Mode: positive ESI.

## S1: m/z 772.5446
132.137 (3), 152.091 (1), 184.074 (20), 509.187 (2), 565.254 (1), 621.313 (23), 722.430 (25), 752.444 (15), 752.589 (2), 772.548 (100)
Tentative composition C42H79NO9P+. A better scan would help confirm this. Eluted at 4.8 min.

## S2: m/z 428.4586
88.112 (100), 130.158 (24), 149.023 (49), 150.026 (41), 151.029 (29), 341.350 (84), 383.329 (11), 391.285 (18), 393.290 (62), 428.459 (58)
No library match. Formula: undetermined. Low-mass fragments fit 130.158 C8H20N+, 88.112 C5H14N+. Eluted at 4.0 min.

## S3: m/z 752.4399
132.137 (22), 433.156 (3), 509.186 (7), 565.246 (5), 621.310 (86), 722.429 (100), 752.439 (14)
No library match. Formula candidates: C36H66NO15+, score 0.10. Losses from the precursor: CH2O to 722.429. Low-mass fragments fit 132.137 C7H18NO+. Eluted at 4.8 min.

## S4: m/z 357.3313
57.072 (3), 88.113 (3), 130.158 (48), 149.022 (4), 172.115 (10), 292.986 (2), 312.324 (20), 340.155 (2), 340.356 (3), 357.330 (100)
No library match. Formula: undetermined. Low-mass fragments fit 130.158 C8H20N+, 88.113 C5H14N+. Eluted at 4.1 min.

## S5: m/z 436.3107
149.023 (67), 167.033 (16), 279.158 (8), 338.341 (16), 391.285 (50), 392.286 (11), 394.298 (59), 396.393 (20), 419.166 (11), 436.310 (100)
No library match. Formula candidates: C22H46NO5S+, score 0.10. Losses from the precursor: C2H2O to 394.298. Eluted at 4.6 min.

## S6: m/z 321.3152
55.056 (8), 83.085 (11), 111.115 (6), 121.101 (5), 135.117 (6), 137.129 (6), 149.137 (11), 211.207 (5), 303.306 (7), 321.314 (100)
Tentative composition C22H41O+. Eluted at 4.5 min.

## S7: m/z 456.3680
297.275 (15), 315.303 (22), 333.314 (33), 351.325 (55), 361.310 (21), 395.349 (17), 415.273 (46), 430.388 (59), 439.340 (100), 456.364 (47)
Likely formula C26H46O5 ([M+NH4]+, ion C26H50NO5+). A better scan would help confirm this. Eluted at 4.1 min.
Possible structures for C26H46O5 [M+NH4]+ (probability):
  37% CCCCCCCCCCCCCCCCCC=C1CC(CO)(COC(C)=O)OC1=O
  63% none of these
Annotated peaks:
  315.303 = C23H39+
  333.314 = C23H41O+
  351.325 = C23H43O2+
  361.310 = C24H41O2+
  439.340 = C26H47O5+
  456.364 = C26H50NO5+ (precursor)

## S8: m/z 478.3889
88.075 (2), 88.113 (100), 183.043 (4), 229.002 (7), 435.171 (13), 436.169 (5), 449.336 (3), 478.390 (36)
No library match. Formula candidates: C29H52NO4+, score 0.63. If right, neutral C29H51NO4, [M+H]+. Low-mass fragments fit 88.113 C5H14N+. Eluted at 4.0 min.

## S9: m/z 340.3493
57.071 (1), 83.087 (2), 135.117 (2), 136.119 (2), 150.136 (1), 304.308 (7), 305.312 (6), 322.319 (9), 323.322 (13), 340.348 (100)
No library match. Formula: undetermined. Losses from the precursor: NH3 to 323.322, H2O + NH3 to 305.312. Low-mass fragments fit 135.117 C10H15+. Eluted at 4.6 min.

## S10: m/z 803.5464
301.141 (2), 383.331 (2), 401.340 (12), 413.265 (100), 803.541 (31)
Tentative composition C48H76NaO8+. A better scan would help confirm this. Eluted at 3.8 min.
Annotated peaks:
  413.265 = C24H38NaO4+
  803.541 = C48H76NaO8+ (precursor)

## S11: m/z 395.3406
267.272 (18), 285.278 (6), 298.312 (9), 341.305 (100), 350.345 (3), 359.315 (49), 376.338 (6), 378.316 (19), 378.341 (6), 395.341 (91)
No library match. Formula candidates: C22H43N4O2+, score 0.43. Eluted at 3.7 min.

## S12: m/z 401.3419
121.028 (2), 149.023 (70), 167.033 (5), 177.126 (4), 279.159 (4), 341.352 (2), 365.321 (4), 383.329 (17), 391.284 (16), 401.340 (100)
Composition C27H45O2+; not identified further. Eluted at 3.8 min.

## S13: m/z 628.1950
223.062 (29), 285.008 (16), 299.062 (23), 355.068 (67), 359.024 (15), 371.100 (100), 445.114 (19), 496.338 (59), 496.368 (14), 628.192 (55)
Likely siloxane background ion. Eluted at 4.0 min.

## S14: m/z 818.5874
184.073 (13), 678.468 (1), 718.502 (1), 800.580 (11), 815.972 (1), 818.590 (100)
Likely formula C44H84NO10P ([M+H]+, ion C44H85NO10P+). Class: Glycerophospholipids. Eluted at 4.5 min.
Annotated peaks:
  184.073 = C5H15NO4P+
  678.468 = C35H69NO9P+
  718.502 = C38H73NO9P+
  800.580 = C44H83NO9P+
  818.590 = C44H85NO10P+ (precursor)

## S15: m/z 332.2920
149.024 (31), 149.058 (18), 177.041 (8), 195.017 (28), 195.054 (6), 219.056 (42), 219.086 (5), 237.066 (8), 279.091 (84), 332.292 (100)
Tentative composition C20H39NNaO+. This ion alone may not settle the call. Some main peaks are unassigned, so the spectrum may be mixed. Eluted at 3.7 min.

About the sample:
Source: Mus musculus
Preparation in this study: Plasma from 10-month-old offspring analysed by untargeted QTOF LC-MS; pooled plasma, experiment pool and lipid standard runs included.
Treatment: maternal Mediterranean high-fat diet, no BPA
Time: 10 months
Material: plasma
Title: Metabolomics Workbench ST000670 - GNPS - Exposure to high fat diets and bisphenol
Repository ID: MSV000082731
